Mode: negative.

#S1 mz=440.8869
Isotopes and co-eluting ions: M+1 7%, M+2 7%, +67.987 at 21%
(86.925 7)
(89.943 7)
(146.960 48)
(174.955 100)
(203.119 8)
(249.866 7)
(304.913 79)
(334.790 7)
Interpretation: Reads as inorganic or metal-containing ion. This scan alone may not settle the call. Observed at 12.4 min. CE 35.

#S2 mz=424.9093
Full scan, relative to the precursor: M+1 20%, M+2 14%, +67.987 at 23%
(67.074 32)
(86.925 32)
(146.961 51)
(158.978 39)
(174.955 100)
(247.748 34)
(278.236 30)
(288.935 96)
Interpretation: Reads as inorganic or metal-containing ion. Observed at 12.4 min. CE 35.

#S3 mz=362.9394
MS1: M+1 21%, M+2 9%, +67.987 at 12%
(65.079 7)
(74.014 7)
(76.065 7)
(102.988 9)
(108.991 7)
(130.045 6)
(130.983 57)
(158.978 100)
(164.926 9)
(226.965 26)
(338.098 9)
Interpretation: Reads as inorganic or metal-containing ion. Observed at 12.4 min. CE 35.

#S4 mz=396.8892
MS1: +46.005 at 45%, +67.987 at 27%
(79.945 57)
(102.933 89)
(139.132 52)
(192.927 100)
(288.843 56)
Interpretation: Reads as inorganic or metal-containing ion. Observed at 12.5 min. CE 35.

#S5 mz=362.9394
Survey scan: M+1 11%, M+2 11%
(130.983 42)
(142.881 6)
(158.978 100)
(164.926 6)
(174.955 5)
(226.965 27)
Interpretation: Reads as inorganic or metal-containing ion. Observed at 12.4 min. CE 35.

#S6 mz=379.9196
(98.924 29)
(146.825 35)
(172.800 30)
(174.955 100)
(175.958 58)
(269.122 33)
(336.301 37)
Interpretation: Reads as inorganic or metal-containing ion. The spectrum may be mixed. Observed at 12.4 min. CE 35.

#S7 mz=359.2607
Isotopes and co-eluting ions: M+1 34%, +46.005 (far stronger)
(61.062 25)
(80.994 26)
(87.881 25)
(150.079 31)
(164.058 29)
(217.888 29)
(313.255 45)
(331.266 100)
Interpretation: Mass differences fit CO to 331.266, CH2O2 to 313.255. Formula: undetermined. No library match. Observed at 12.4 min. CE 35.

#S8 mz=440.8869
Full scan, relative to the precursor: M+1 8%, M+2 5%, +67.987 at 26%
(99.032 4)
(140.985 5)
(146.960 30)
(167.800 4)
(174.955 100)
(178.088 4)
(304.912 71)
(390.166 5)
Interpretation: Reads as inorganic or metal-containing ion. This scan alone may not settle the call. Observed at 12.5 min. CE 35.

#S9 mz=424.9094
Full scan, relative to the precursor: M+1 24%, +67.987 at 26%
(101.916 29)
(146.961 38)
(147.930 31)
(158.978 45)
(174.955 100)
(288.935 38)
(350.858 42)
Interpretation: Reads as inorganic or metal-containing ion. Observed at 12.4 min. CE 35.

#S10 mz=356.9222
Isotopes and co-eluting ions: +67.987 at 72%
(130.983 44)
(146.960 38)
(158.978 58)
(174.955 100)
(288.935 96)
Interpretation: Reads as inorganic or metal-containing ion. Observed at 12.4 min. CE 35.

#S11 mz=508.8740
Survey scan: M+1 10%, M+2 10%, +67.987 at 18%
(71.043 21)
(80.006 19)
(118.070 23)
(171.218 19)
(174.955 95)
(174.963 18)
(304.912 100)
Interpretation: Reads as inorganic or metal-containing ion. This scan alone may not settle the call. Observed at 12.4 min. CE 35.

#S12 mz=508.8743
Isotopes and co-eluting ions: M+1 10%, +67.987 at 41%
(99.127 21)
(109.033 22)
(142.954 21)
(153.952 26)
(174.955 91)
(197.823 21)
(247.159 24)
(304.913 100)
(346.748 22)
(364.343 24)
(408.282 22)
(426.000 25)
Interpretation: Reads as inorganic or metal-containing ion. This scan alone may not settle the call. Observed at 12.4 min. CE 35.

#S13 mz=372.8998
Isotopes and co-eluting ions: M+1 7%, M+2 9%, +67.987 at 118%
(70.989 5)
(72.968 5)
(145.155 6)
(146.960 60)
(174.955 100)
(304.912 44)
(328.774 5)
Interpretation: Reads as inorganic or metal-containing ion. Observed at 12.4 min. CE 35.

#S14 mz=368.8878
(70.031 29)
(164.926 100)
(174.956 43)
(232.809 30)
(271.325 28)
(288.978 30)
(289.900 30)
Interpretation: Reads as inorganic or metal-containing ion. The spectrum may be mixed. Observed at 12.4 min. CE 35.

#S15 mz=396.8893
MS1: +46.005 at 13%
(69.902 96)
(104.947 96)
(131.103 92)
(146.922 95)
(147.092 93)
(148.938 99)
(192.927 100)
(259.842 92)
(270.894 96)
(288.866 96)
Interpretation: Reads as inorganic or metal-containing ion. Observed at 12.4 min. CE 35.

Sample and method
Source: Homo sapiens
Mass spectrometer: Obitrap ID-X Tribrid
Time: 872 days post-mortem
Decomposition stage: Skeletonised
Method: HILIC, negative ESI, metabolomics
Clinical group: deceased body donor
Material: tibial bone
Title: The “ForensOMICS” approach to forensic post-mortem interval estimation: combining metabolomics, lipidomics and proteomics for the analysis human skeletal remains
